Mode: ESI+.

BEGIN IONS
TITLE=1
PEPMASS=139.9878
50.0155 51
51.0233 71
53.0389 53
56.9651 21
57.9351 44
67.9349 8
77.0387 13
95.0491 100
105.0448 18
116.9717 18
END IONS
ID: No formula scored well. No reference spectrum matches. tR 799 s.

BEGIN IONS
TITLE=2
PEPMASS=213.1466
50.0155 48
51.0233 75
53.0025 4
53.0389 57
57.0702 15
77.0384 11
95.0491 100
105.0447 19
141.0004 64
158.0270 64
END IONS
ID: Composition C15H18N+; not identified further. What was isolated is the M+1 isotope of that ion. tR 800 s.

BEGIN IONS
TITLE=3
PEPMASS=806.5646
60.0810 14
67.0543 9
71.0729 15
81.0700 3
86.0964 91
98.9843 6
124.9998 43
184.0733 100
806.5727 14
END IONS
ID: Probably PC 38:6, C46H80NO8P, as [M+H]+. tR 801 s.
Peak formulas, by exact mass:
- m/z 806.5727 C46H81NO8P+ precursor
- m/z 184.0733 C5H15NO4P+
- m/z 124.9998 C2H6O4P+
- m/z 98.9843 H4O4P+
- m/z 86.0964 C5H12N+
- m/z 67.0543 C5H7+
- m/z 60.0810 C3H10N+

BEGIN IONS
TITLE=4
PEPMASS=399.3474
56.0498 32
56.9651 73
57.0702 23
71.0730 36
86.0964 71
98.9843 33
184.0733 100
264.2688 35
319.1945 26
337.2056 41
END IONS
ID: By mass alone: 86.0964 C5H12N+, 57.0702 C4H9+, 56.0498 C3H6N+. No formula scored well. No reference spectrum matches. tR 801 s.

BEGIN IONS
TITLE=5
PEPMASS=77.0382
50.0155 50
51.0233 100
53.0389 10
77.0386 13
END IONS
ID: [M+H-H2O]+ of C6H6O; best candidate, uncertain: Phenol, Oc1ccccc1. tR 801 s.
Peak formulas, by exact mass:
- m/z 77.0386 C6H5+ precursor
- m/z 51.0233 C4H3+ loss of C2H2
- m/z 50.0155 C4H2+•
Ranked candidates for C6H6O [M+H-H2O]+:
- Phenol, Oc1ccccc1: 67%
- not listed: 33%

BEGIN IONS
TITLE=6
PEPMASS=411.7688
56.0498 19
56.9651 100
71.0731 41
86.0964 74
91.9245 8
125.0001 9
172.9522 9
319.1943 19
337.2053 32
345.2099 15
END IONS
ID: By mass alone: 86.0964 C5H12N+, 56.0498 C3H6N+. No formula scored well. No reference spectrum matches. tR 801 s.

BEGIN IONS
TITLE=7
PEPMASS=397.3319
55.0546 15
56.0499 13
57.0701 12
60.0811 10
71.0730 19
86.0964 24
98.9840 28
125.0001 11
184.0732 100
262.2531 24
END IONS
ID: By mass alone: 86.0964 C5H12N+, 60.0811 C3H10N+, 57.0701 C4H9+, 56.0499 C3H6N+, 55.0546 C4H7+. No formula scored well. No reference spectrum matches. tR 802 s.

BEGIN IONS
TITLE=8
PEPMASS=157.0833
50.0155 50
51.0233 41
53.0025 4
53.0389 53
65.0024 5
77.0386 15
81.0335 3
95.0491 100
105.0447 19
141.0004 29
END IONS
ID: Tentative formulas, best first: C6H14NaO3+ (score 0.11, explains 77%). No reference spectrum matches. tR 802 s.

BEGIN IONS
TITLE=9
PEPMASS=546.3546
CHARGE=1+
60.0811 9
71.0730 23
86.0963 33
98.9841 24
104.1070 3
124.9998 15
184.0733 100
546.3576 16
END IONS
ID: Best ion formula, uncertain: C26H54NNaO7P+. Another ion of the same compound would help confirm this. tR 802 s.
Peak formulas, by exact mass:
- m/z 546.3576 C26H54NNaO7P+ precursor
- m/z 86.0963 C5H12N+
- m/z 60.0811 C3H10N+

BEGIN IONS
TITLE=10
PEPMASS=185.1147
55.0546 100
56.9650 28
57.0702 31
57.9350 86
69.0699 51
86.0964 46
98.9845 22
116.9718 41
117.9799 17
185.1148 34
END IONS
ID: By mass alone: 57.0702 C4H9+. No formula scored well. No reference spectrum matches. tR 803 s.

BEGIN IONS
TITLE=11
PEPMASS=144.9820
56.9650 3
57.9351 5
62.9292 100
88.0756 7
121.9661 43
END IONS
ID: Likely inorganic or metal-containing ion. tR 803 s.

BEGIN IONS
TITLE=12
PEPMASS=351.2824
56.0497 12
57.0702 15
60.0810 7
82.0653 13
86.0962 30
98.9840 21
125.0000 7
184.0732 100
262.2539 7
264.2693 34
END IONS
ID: By mass alone: 86.0962 C5H12N+, 82.0653 C5H8N+, 60.0810 C3H10N+, 57.0702 C4H9+, 56.0497 C3H6N+. No formula scored well. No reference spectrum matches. tR 803 s.

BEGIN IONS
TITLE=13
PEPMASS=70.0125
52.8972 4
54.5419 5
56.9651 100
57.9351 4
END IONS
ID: Likely inorganic or metal-containing ion. A better scan would help confirm this. tR 804 s.

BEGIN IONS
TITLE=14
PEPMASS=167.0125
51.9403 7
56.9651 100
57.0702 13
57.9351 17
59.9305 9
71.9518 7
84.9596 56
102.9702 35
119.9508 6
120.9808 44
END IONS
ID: Likely inorganic or metal-containing ion. tR 804 s.

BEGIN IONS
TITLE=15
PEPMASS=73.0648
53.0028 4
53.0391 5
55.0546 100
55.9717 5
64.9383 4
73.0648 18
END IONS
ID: C4H9O+; most likely C4H8O as [M+H]+. No structure assigned. tR 805 s.
Peak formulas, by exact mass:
- m/z 73.0648 C4H9O+ precursor
- m/z 55.0546 C4H7+ loss of H2O
Ranked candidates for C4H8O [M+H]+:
- Tetrahydrofuran, C1CCOC1: 34%
- Butanone, CCC(C)=O: 8%
- 2-methylpropanal, CC(C)C=O: 6%
- Cyclobutanol, OC1CCC1: 3%
- not listed: 49%

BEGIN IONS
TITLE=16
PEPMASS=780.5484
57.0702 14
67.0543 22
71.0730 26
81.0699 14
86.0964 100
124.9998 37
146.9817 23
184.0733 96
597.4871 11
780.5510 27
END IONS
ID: A weak lead: PC 36:5, C44H78NO8P, [M+H]+. tR 806 s.
Peak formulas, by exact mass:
- m/z 780.5510 C44H79NO8P+ precursor
- m/z 184.0733 C5H15NO4P+
- m/z 124.9998 C2H6O4P+
- m/z 86.0964 C5H12N+
- m/z 81.0699 C6H9+
- m/z 67.0543 C5H7+
- m/z 57.0702 C4H9+

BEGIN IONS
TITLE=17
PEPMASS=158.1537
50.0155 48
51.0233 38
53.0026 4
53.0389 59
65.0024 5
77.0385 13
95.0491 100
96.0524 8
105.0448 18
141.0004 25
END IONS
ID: No formula scored well. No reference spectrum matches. tR 806 s.

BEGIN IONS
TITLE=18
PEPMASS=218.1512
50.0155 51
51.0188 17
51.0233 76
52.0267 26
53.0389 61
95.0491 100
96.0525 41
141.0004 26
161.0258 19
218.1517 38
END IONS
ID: C12H21NNaO+; most likely C12H21NO as [M+Na]+. No structure assigned. Another ion of the same compound would help confirm this. tR 807 s.
Peak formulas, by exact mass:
- m/z 218.1517 C12H21NNaO+ precursor
- m/z 95.0491 C6H7O+ loss of C6H14NNa
- m/z 53.0389 C4H5+ loss of C8H16NNaO
- m/z 51.0233 C4H3+ loss of C8H18NNaO
- m/z 50.0155 C4H2+•

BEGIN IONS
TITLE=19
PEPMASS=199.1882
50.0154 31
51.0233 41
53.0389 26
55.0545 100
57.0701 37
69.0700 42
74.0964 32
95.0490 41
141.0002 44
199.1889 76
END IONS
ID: C12H24NO+; most likely C12H23NO as [M+H]+. No structure assigned. What was isolated is the M+1 isotope of that ion. tR 807 s.

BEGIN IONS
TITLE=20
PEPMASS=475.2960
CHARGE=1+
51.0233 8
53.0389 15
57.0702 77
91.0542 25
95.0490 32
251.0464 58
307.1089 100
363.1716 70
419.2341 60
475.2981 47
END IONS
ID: [M+H]+ of C28H43O4P; best candidate, uncertain: bis(2,4-ditert-butylphenyl) hydrogen phosphate, CC(C)(C)c1ccc(OP(=O)(O)Oc2ccc(C(C)(C)C)cc2C(C)(C)C)c(C(C)(C)C)c1. Class: Organic phosphoric acids and derivatives. tR 808 s.
Peak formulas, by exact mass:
- m/z 475.2981 C28H44O4P+ precursor
- m/z 419.2341 C24H36O4P+ loss of C4H8
- m/z 363.1716 C20H28O4P+ loss of C8H16
- m/z 307.1089 C16H20O4P+ loss of C12H24
- m/z 251.0464 C12H12O4P+
- m/z 95.0490 C6H7O+
- m/z 91.0542 C7H7+
- m/z 57.0702 C4H9+
- m/z 53.0389 C4H5+
- m/z 51.0233 C4H3+
Ranked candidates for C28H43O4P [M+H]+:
- bis(2,4-ditert-butylphenyl) hydrogen phosphate, CC(C)(C)c1ccc(OP(=O)(O)Oc2ccc(C(C)(C)C)cc2C(C)(C)C)c(C(C)(C)C)c1: 61%
- CC(C)(C)CC(C)(C)c1ccc(OP(=O)(O)Oc2ccc(C(C)(C)CC(C)(C)C)cc2)cc1: 5%
- not listed: 34%

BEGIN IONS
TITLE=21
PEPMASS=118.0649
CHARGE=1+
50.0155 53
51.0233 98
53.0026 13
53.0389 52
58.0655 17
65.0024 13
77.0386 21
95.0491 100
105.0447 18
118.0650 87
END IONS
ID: Composition C8H8N+; not identified further. tR 809 s.
Peak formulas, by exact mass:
- m/z 118.0650 C8H8N+ precursor
- m/z 77.0386 C6H5+ loss of C2H3N
- m/z 53.0389 C4H5+ loss of C4H3N
- m/z 51.0233 C4H3+ loss of C4H5N
- m/z 50.0155 C4H2+•

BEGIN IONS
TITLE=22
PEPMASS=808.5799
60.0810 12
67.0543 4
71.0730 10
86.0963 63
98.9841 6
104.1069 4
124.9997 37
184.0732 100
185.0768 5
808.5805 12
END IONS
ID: Best ion formula, uncertain: C44H84NNaO8P+. tR 809 s.
Peak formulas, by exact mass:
- m/z 808.5805 C44H84NNaO8P+ precursor
- m/z 86.0963 C5H12N+
- m/z 60.0810 C3H10N+

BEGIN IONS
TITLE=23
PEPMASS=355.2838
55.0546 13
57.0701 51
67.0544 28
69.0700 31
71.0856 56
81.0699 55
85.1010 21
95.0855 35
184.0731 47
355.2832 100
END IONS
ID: By mass alone: 95.0855 C7H11+, 85.1010 C6H13+, 81.0699 C6H9+, 71.0856 C5H11+, 69.0700 C5H9+, 67.0544 C5H7+, 57.0701 C4H9+, 55.0546 C4H7+. No formula scored well. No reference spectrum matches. tR 809 s.

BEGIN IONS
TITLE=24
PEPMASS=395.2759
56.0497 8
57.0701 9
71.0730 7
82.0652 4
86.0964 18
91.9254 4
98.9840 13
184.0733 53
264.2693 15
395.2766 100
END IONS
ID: By mass alone: 86.0964 C5H12N+, 82.0652 C5H8N+, 57.0701 C4H9+, 56.0497 C3H6N+. No formula scored well. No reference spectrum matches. tR 810 s.

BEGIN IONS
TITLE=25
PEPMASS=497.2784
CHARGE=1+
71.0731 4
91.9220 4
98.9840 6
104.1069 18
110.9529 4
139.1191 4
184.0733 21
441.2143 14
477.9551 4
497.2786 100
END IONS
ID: By mass alone: 104.1069 C5H14NO+. Often a marker: 104.1069 (choline); isomers are possible. No formula scored well. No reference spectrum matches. tR 810 s.

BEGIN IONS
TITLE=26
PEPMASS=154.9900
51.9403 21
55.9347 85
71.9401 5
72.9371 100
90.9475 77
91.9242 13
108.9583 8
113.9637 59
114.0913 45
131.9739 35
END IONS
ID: Likely inorganic or metal-containing ion. tR 810 s.

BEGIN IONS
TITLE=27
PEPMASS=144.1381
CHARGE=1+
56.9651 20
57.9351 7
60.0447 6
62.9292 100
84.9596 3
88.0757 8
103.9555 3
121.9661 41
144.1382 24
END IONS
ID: Composition C8H18NO+; not identified further. A better scan would help confirm this. Some main peaks are unassigned, so the spectrum may be mixed. tR 811 s.

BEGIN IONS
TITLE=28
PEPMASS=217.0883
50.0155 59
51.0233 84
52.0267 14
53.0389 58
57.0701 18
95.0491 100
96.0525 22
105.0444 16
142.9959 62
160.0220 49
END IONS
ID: By mass alone: 95.0491 C6H7O+, 57.0701 C4H9+, 53.0389 C4H5+, 51.0233 C4H3+. No formula scored well. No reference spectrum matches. tR 811 s.

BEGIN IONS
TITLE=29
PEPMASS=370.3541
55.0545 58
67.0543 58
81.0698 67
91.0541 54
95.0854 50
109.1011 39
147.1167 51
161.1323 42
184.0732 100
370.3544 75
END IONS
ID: By mass alone: 161.1323 C12H17+, 147.1167 C11H15+, 109.1011 C8H13+, 95.0854 C7H11+, 91.0541 C7H7+, 81.0698 C6H9+, 67.0543 C5H7+, 55.0545 C4H7+. Often a marker: 91.0541 (benzyl or tropylium); isomers are possible. No formula scored well. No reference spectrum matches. tR 812 s.

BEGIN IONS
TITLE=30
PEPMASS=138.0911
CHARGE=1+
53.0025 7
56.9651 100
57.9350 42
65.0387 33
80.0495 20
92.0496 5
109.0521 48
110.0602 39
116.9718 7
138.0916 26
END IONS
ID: Composition C8H12NO+; not identified further. tR 812 s.

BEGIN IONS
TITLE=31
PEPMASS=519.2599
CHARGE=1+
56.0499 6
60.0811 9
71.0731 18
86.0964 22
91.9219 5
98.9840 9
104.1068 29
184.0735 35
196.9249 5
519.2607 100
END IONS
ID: By mass alone: 104.1068 C5H14NO+, 86.0964 C5H12N+, 60.0811 C3H10N+, 56.0499 C3H6N+. Often a marker: 104.1068 (choline); isomers are possible. No formula scored well. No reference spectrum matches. tR 812 s.

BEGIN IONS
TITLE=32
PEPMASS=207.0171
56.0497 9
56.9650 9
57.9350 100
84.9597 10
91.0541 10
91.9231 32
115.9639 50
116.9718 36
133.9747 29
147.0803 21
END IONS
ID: Likely inorganic or metal-containing ion. tR 813 s.

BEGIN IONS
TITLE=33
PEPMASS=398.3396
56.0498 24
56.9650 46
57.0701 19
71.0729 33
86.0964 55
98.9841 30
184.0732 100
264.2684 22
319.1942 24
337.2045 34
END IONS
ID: By mass alone: 86.0964 C5H12N+, 57.0701 C4H9+, 56.0498 C3H6N+. No formula scored well. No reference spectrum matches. tR 813 s.

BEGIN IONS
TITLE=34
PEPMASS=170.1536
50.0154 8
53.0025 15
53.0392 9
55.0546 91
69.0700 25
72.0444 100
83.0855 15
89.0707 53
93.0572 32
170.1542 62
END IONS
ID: C10H20NO+; most likely C10H19NO as [M+H]+. No structure assigned. tR 814 s.
Peak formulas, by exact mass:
- m/z 170.1542 C10H20NO+ precursor
- m/z 83.0855 C6H11+ loss of C4H9NO
- m/z 72.0444 C3H6NO+ loss of C7H14
- m/z 69.0700 C5H9+ loss of C5H11NO
- m/z 55.0546 C4H7+ loss of C6H13NO
- m/z 53.0392 C4H5+ loss of C6H15NO
- m/z 53.0025 C3HO+ loss of C7H19N

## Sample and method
Species: Homo sapiens
Instrument: Q Exactive
Clinical group: first episode psychosis
Material: plasma
Project: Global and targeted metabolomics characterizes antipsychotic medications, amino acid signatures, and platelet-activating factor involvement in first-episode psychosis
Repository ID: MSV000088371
